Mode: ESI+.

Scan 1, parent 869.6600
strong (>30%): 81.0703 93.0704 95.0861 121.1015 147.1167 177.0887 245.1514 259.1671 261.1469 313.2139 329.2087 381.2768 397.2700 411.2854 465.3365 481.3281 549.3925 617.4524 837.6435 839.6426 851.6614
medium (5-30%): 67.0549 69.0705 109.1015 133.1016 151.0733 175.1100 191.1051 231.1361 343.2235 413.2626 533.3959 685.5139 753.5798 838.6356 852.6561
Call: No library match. No confident formula. By mass alone: 109.1015 C8H13+, 95.0861 C7H11+, 93.0704 C7H9+, 81.0703 C6H9+, 69.0705 C5H9+, 67.0549 C5H7+. Observed at 525 s.

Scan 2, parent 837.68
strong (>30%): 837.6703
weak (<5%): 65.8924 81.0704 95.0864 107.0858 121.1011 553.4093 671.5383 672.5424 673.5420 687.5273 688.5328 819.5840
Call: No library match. No confident formula. By mass alone: 107.0858 C8H11+, 81.0704 C6H9+. Observed at 525 s.

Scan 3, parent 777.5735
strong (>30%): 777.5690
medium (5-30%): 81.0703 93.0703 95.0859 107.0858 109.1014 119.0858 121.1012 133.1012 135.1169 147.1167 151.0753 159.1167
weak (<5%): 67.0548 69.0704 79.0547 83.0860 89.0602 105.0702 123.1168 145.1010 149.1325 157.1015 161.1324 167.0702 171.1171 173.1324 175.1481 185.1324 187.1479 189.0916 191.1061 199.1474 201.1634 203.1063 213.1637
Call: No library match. No confident formula. By mass alone: 173.1324 C13H17+, 171.1171 C13H15+, 161.1324 C12H17+, 159.1167 C12H15+, 157.1015 C12H13+, 149.1325 C11H17+, 145.1010 C11H13+, 123.1168 C9H15+, 119.0858 C9H11+, 109.1014 C8H13+, 107.0858 C8H11+, 105.0702 C8H9+, 95.0859 C7H11+, 93.0703 C7H9+, 89.0602 C4H9O2+, 83.0860 C6H11+, 81.0703 C6H9+, 79.0547 C6H7+, 69.0704 C5H9+, 67.0548 C5H7+. Commonly read as 89.0602 (polyethylene glycol unit), though other structures fit. Observed at 527 s.

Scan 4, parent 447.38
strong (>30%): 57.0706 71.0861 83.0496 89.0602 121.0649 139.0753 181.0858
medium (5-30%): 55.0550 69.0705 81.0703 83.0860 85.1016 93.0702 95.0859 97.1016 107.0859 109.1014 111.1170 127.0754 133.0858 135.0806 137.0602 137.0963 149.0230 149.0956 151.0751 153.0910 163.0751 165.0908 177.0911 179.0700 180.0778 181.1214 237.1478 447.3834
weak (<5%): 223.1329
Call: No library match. No confident formula. By mass alone: 137.0963 C9H13O+, 137.0602 C8H9O2+, 135.0806 C9H11O+, 127.0754 C7H11O2+, 121.0649 C8H9O+, 111.1170 C8H15+, 109.1014 C8H13+, 107.0859 C8H11+, 97.1016 C7H13+, 95.0859 C7H11+, 93.0702 C7H9+, 89.0602 C4H9O2+, 85.1016 C6H13+, 83.0860 C6H11+, 83.0496 C5H7O+, 81.0703 C6H9+, 71.0861 C5H11+, 69.0705 C5H9+, 57.0706 C4H9+, 55.0550 C4H7+. Commonly read as 89.0602 (polyethylene glycol unit), though other structures fit. Observed at 527 s.

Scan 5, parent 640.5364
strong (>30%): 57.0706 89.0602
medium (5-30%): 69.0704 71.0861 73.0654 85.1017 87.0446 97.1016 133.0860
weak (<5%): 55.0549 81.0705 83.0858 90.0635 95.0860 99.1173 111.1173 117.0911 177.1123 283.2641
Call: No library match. No confident formula. By mass alone: 97.1016 C7H13+, 89.0602 C4H9O2+, 87.0446 C4H7O2+, 85.1017 C6H13+, 73.0654 C4H9O+, 71.0861 C5H11+, 69.0704 C5H9+, 57.0706 C4H9+. Commonly read as 89.0602 (polyethylene glycol unit), though other structures fit. Observed at 528 s.

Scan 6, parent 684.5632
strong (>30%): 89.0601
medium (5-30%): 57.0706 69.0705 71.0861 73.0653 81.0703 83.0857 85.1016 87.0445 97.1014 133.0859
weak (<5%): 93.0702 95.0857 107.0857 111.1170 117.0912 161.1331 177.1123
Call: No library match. No confident formula. By mass alone: 97.1014 C7H13+, 89.0601 C4H9O2+, 87.0445 C4H7O2+, 85.1016 C6H13+, 83.0857 C6H11+, 81.0703 C6H9+, 73.0653 C4H9O+, 71.0861 C5H11+, 69.0705 C5H9+, 57.0706 C4H9+. Commonly read as 89.0601 (polyethylene glycol unit), though other structures fit. Observed at 529 s.

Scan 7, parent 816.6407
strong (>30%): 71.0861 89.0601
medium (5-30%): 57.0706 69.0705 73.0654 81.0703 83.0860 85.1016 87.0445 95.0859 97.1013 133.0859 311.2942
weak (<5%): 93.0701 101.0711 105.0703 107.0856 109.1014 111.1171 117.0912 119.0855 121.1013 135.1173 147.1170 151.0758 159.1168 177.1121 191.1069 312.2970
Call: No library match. No confident formula. By mass alone: 97.1013 C7H13+, 95.0859 C7H11+, 89.0601 C4H9O2+, 87.0445 C4H7O2+, 85.1016 C6H13+, 83.0860 C6H11+, 81.0703 C6H9+, 73.0654 C4H9O+, 71.0861 C5H11+, 69.0705 C5H9+, 57.0706 C4H9+. Commonly read as 89.0601 (polyethylene glycol unit), though other structures fit. Observed at 531 s.

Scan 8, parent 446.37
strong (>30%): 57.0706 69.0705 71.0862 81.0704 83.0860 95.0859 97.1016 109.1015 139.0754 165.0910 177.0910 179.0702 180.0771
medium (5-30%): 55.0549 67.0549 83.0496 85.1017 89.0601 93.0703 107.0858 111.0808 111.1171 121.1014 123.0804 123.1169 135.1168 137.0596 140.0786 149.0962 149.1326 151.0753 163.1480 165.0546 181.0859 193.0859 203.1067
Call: Ion formula probably C29H49O3+. The selected precursor is its M+1 isotope peak. Confidence 0.51. Observed at 532 s.

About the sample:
Species: Euphorbiaceae
Mass spectrometer: Q-Exactive Plus
Study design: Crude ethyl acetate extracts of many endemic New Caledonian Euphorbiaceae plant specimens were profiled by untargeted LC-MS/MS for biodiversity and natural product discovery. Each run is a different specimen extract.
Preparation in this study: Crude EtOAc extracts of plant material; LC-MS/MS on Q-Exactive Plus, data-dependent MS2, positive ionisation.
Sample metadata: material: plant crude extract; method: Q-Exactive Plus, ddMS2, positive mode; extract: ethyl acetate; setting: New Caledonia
Dataset: New Caledonian Euphorbiaceae part2
